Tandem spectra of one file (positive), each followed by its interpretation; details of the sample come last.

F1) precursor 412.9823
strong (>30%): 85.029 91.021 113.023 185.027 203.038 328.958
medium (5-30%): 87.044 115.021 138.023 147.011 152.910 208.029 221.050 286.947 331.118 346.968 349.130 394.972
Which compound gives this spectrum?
Reads as metal adduct ion. Observed at 274 s.

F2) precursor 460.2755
strong (>30%): 89.060 [C4H9O2+ (*CCOCCO)] 117.055 [C5H9O3+]
medium (5-30%): 133.086 [C6H13O3+ (*CCOCCOCCO)] 161.081 [C7H13O4+] 177.112 [C8H17O4+ (*CCOCCOCCOCCO)] 443.249 [C19H39O11+ loss of NH3]
What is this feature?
Likely COC(=O)COCCOCCOCCOCCOCCOCCOCCOCCO (C19H38O11, [M+NH4]+). Likely class: Carboxylic acids and derivatives. Observed at 275 s.
Possible structures for C19H38O11 [M+NH4]+ (probability): 0.74 COC(=O)COCCOCCOCCOCCOCCOCCOCCOCCO; 0.05 O=C(O)CCOCCOCCOCCOCCOCCOCCOCCOCCO; 0.21 something else

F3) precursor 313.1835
strong (>30%): 95.086 [C7H11+] 107.086 [C8H11+] 119.086 [C9H11+] 141.037 [C7H9OS+] 145.101 161.096 [C11H13O+] 189.091 203.107 207.102 [C12H15O3+] 217.086 221.117 [C13H17O3+ loss of C4H12S] 231.102 235.096 249.112 267.121 277.108 295.117 313.184 [precursor]
What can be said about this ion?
Best ion formula, uncertain: C17H29O3S+. This scan alone may not settle the call. Observed at 277 s.

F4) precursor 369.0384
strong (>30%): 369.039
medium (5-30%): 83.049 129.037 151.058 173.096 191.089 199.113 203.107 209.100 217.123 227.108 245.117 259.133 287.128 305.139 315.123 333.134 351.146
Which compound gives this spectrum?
Small ions: 83.049 C5H7O+. Formula candidates: C16H18O4PS2+ (score 0.26, explains 59%). Observed at 277 s.

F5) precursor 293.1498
strong (>30%): 124.076 [C7H10NO+] 247.146 293.149 [precursor]
medium (5-30%): 138.092 [C8H12NO+] 159.117 [C12H15+] 173.096 [C12H13O+] 178.087 [C10H12NO2+] 187.112 [C13H15O+] 196.097 [C10H14NO3+ loss of C5H7NO] 202.123 [C13H16NO+ loss of C2H5NO3] 215.107 [C14H15O2+ loss of CH6N2O2] 229.121 230.118 [C14H16NO2+ loss of CH5NO2] 232.134 [C14H18NO2+ loss of CH3NO2] 248.129 [C14H18NO3+ loss of CH3NO] 275.099 275.134 276.124 [C15H18NO4+ loss of NH3]
Which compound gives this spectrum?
Ion C15H21N2O4+, likely [M+H]+ of C15H20N2O4; structure open. Observed at 280 s.

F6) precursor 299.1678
strong (>30%): 299.168 [precursor]
medium (5-30%): 81.070 [C6H9+] 93.070 [C7H9+] 95.086 [C7H11+] 105.070 [C8H9+] 107.086 [C8H11+] 121.065 [C8H9O+] 121.101 [C9H13+] 123.117 [C9H15+] 131.016 [C5H7O2S+] 131.086 [C10H11+] 135.081 [C9H11O+] 143.016 [C6H7O2S+] 145.101 163.076 [C10H11O2+] 163.148 [C12H19+] 173.133 [C13H17+] 187.148 [C14H19+]
What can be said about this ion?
Best ion formula, uncertain: C16H27O3S+. Observed at 280 s.

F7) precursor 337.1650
strong (>30%): 157.101 [C12H13+] 171.117 [C13H15+] 173.096 [C12H13O+] 199.112 [C14H15O+] 203.106 [C13H15O2+] 217.122 [C14H17O2+] 227.107 [C15H15O2+] 231.101 [C14H15O3+] 231.137 [C15H19O2+] 245.119 255.138 [C17H19O2+ loss of CH6O4] 273.117 273.149 [C17H21O3+ loss of CH2O2 + H2O] 277.145 291.124 301.144 [C18H21O4+ loss of 2 H2O] 319.120 319.157
Which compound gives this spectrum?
Ion C18H25O6+, likely [M+H]+ of C18H24O6; structure open. Observed at 281 s.

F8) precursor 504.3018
strong (>30%): 89.060 [C4H9O2+ (*CCOCCO)] 117.055 [C5H9O3+]
medium (5-30%): 133.086 [C6H13O3+ (*CCOCCOCCO)] 161.081 [C7H13O4+] 177.112 [C8H17O4+ (*CCOCCOCCOCCO)]
weak (<5%): 87.044 [C4H7O2+]
What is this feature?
Likely COC(=O)COCCOCCOCCOCCOCCOCCOCCOCCOCCO (C21H42O12, [M+NH4]+). Likely class: Carboxylic acids and derivatives. Observed at 287 s.
Possible structures for C21H42O12 [M+NH4]+ (probability): 0.79 COC(=O)COCCOCCOCCOCCOCCOCCOCCOCCOCCO; 0.21 something else

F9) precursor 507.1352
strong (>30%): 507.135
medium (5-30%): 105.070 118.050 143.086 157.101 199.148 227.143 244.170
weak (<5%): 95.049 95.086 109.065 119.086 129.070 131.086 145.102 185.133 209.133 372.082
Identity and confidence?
Small ions: 157.101 C12H13+, 143.086 C11H11+, 131.086 C10H11+, 129.070 C10H9+, 119.086 C9H11+, 118.050 C4H8NO3+, 109.065 C7H9O+, 105.070 C8H9+, 95.086 C7H11+, 95.049 C6H7O+. Observed at 287 s.

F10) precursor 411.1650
strong (>30%): 109.065 [C7H9O+] 215.107 [C14H15O2+] 227.107 [C15H15O2+] 241.123 [C16H17O2+] 269.117 [C17H17O3+] 283.133 [C18H19O3+] 287.128 [C17H19O4+] 301.144 [C18H21O4+] 311.128 [C19H19O4+] 315.123 [C18H19O5+ loss of C2H8O4] 329.139 [C19H21O5+ loss of CH6O4] 333.135 347.150 [C19H23O6+ loss of CH2O2 + H2O] 357.133 [C20H21O6+ loss of 3 H2O] 365.163 375.143 [C20H23O7+ loss of 2 H2O] 393.157 411.167 [precursor]
Identity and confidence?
Likely Bruceine D, CC1=CC(=O)C(O)C2(C)C1CC1OC(=O)C(O)C3(O)C4(C)OCC13C2C(O)C4O or a close isomer (C20H26O9, [M+H]+). Observed at 289 s.

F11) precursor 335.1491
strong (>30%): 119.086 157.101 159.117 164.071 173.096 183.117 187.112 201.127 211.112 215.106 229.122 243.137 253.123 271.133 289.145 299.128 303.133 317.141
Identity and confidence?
Precursor loses 2 H2O to 299.128, CH2O2 to 289.145, CH2O2 + H2O to 271.133, C6H10O5 to 173.096. Small ions: 159.117 C12H15+, 157.101 C12H13+, 119.086 C9H11+. Observed at 292 s.

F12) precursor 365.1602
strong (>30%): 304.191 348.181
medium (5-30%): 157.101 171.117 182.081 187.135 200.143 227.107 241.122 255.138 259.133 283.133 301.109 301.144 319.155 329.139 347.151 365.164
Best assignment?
Ion C19H25O7+, likely [M+H]+ of C19H24O7; structure open. Much of the strong signal is not assigned to this ion. Observed at 295 s.

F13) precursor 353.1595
strong (>30%): 215.107 [C14H15O2+] 229.122 [C15H17O2+] 243.138 [C16H19O2+] 267.186 271.133 [C17H19O3+ loss of CH6O4] 289.108 [C16H17O5+ loss of C2H8O2] 289.144 [C17H21O4+ loss of CH2O2 + H2O] 317.139 [C18H21O5+ loss of 2 H2O] 335.150 353.161 [precursor]
medium (5-30%): 159.117 [C12H15+] 187.112 [C13H15O+] 243.102 [C15H15O3+] 261.113 [C15H17O4+ loss of C3H8O3] 275.128 [C16H19O4+ loss of C2H6O3] 299.128 [C18H19O4+ loss of 3 H2O] 307.155 [C17H23O5+ loss of CH2O2] 335.113
Annotation?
Ion C18H25O7+, likely [M+H]+ of C18H24O7; structure open. Observed at 295 s.

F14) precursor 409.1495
strong (>30%): 175.076 [C11H11O2+] 215.107 [C14H15O2+] 255.138 [C17H19O2+] 257.117 [C16H17O3+] 285.113 [C17H17O4+] 299.128 [C18H19O4+] 303.123 [C17H19O5+] 317.139 [C18H21O5+ loss of C2H4O4] 327.123 [C19H19O5+ loss of CH6O4] 327.160 345.134 [C19H21O6+ loss of CH2O2 + H2O] 345.172 363.143 373.128 [C20H21O7+ loss of 2 H2O] 373.166 391.141 391.180 409.151 [precursor]
Which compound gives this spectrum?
The ion is C20H25O9+. Observed at 296 s.

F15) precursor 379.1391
strong (>30%): 157.101 [C12H13+] 227.107 [C15H15O2+] 231.077 241.122 [C16H17O2+] 255.139 [C17H19O2+] 269.118 [C17H17O3+] 269.154 287.129 [C17H19O4+ loss of C2H4O4] 297.149 315.124 315.160 329.148 333.134 [C18H21O6+ loss of CH2O2] 343.155 347.160 361.129 [C19H21O7+ loss of H2O] 361.169 379.138 [precursor]
What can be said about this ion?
The ion is C19H23O8+. Observed at 297 s.

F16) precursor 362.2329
strong (>30%): 362.234 [precursor]
medium (5-30%): 82.065 [C5H8N+] 309.134 344.153
weak (<5%): 95.049 [C6H7O+] 105.070 [C8H9+] 119.085 [C9H11+] 154.086 [C8H12NO2+] 168.102 [C9H14NO2+] 263.128 [C15H19O4+ loss of C6H13N] 267.121 281.139 291.123 295.118 299.150 326.142 327.144 344.221
Identity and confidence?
Best ion formula, uncertain: C21H32NO4+. Observed at 297 s.

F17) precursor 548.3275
strong (>30%): 89.060 [C4H9O2+ (*CCOCCO)] 117.055 [C5H9O3+]
medium (5-30%): 87.044 [C4H7O2+] 133.086 [C6H13O3+ (*CCOCCOCCO)] 161.081 [C7H13O4+] 177.112 [C8H17O4+ (*CCOCCOCCOCCO)]
Identity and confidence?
Likely COC(=O)COCCOCCOCCOCCOCCOCCOCCOCCOCCOCCO (C23H46O13, [M+NH4]+). Likely class: Carboxylic acids and derivatives. Observed at 298 s.
Possible structures for C23H46O13 [M+NH4]+ (probability): 0.73 COC(=O)COCCOCCOCCOCCOCCOCCOCCOCCOCCOCCO; 0.04 O=C(O)CCOCCOCCOCCOCCOCCOCCOCCOCCOCCOCCO; 0.23 something else

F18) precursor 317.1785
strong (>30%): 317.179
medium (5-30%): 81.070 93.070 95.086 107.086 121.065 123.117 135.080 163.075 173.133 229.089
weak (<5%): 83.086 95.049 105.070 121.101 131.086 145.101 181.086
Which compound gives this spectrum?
Formula candidates: C16H29O4S+ (score 0.69, explains 100%). If right, neutral C16H28O4S, [M+H]+. If C16H29O4S+: main product ions: 229.089 C11H17O3S+, 181.086 C10H13O3+, 173.133 C13H17+, 163.075 C10H11O2+, 135.080 C9H11O+, 131.086 C10H11+, 123.117 C9H15+, 121.101 C9H13+, 121.065 C8H9O+, 107.086 C8H11+, 105.070 C8H9+, 95.086 C7H11+, 95.049 C6H7O+, 93.070 C7H9+, 83.086 C6H11+, 81.070 C6H9+. Observed at 298 s.

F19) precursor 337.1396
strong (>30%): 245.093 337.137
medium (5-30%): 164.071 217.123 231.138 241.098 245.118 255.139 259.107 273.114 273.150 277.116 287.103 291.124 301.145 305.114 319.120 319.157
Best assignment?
Likely calcium adduct ion: CaC10H25N4O6+. Observed at 299 s.

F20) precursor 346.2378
strong (>30%): 346.238 [precursor]
medium (5-30%): 245.178 [C16H23NO+•]
weak (<5%): 105.070 [C8H9+] 149.096 [C10H13O+] 171.117 [C13H15+] 202.159 [C14H20N+] 219.102 [C13H15O3+] 230.154 [C15H20NO+] 233.081 251.092 265.107 283.117 293.102 293.138 297.096 311.112 311.149 328.123
What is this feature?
Best ion formula, uncertain: C21H32NO3+. Observed at 299 s.

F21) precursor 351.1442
strong (>30%): 157.101 [C12H13+] 173.096 [C12H13O+] 199.112 [C14H15O+] 213.128 [C15H17O+] 227.107 [C15H15O2+] 241.122 [C16H17O2+] 245.117 [C15H17O3+] 259.133 [C16H19O3+ loss of C2H4O4] 269.117 [C17H17O3+ loss of CH6O4] 273.114 287.128 [C17H19O4+ loss of CH2O2 + H2O] 287.164 305.139 [C17H21O5+ loss of CH2O2] 315.123 [C18H19O5+ loss of 2 H2O] 315.160 333.136 333.172 351.145 [precursor]
What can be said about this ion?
Ion C18H23O7+, likely [M+H]+ of C18H22O7; structure open. Observed at 302 s.

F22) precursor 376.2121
strong (>30%): 376.212 [precursor]
medium (5-30%): 206.118 [C12H16NO2+] 358.203
weak (<5%): 93.070 [C7H9+] 107.086 [C8H11+] 109.065 [C7H9O+] 135.081 [C9H11O+] 153.091 [C9H13O2+] 263.094 295.118 298.181 [C19H24NO2+ loss of C2H6O3] 316.192 [C19H26NO3+ loss of C2H4O2] 332.223 [C20H30NO3+ loss of CO2] 340.192 [C21H26NO3+ loss of 2 H2O] 341.123 341.160 358.130 358.166
Annotation?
Ion C21H30NO5+, likely [M+H]+ of C21H29NO5; structure open. Observed at 303 s.

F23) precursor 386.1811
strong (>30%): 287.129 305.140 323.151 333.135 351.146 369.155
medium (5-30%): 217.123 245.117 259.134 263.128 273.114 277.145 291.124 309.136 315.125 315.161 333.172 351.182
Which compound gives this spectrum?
The ion is C18H28NO8+. This ion alone may not settle the call. Observed at 304 s.

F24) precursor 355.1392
strong (>30%): 161.096 [C11H13O+] 189.091 [C12H13O2+] 203.107 [C13H15O2+] 217.122 [C14H17O2+] 231.102 [C14H15O3+] 245.118 [C15H17O3+] 263.127 [C15H19O4+ loss of C2H4O4] 273.113 [C16H17O4+ loss of CH6O4] 273.149 277.108 [C15H17O5+ loss of C2H6O3] 291.123 [C16H19O5+ loss of CH2O2 + H2O] 309.134 [C16H21O6+ loss of CH2O2] 319.118 [C17H19O6+ loss of 2 H2O] 319.155 319.238 337.129 [C17H21O7+ loss of H2O] 337.166 337.249
Annotation?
Ion C17H23O8+, likely [M+H]+ of C17H22O8; structure open. Observed at 304 s.

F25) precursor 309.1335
strong (>30%): 157.101 [C12H13+] 159.117 [C12H15+] 161.096 [C11H13O+] 171.117 [C13H15+] 175.112 [C12H15O+] 189.091 [C12H13O2+] 199.112 [C14H15O+] 203.106 [C13H15O2+] 217.122 [C14H17O2+ loss of C2H4O4] 231.101 245.118 [C15H17O3+ loss of CH2O2 + H2O] 263.129 [C15H19O4+ loss of CH2O2] 273.113 [C16H17O4+ loss of 2 H2O] 291.125 291.161 309.135 [precursor]
medium (5-30%): 185.096 [C13H13O+] 249.110
What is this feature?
Ion C16H21O6+, likely [M+H]+ of C16H20O6; structure open. Observed at 308 s.

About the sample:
Source given for the study: environmental samples
Mass spectrometer: Q Exactive
Material: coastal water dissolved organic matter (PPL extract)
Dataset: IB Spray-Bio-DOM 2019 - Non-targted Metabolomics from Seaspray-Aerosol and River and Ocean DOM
